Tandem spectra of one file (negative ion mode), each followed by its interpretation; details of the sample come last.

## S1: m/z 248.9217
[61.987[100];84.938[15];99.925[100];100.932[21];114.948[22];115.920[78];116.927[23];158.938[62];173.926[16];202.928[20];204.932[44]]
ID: Reads as inorganic or metal-containing ion. Retention time: 13.7 min. CE 30.

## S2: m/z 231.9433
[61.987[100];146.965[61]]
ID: Reads as salt cluster ion (N3O9Na2-). Retention time: 13.8 min. CE 30.

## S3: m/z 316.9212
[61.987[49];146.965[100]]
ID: Reads as salt cluster ion (N4O12Na3-). This scan alone may not settle the call. Retention time: 13.8 min. CE 30.

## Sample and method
Sample origin: Arabidopsis thaliana
Instrument: Thermo Q Exactive HF hybrid Orbitrap
Sample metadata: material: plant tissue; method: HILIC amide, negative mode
Study: Arabidopsis Nit1 knockout metabolomics
Accession: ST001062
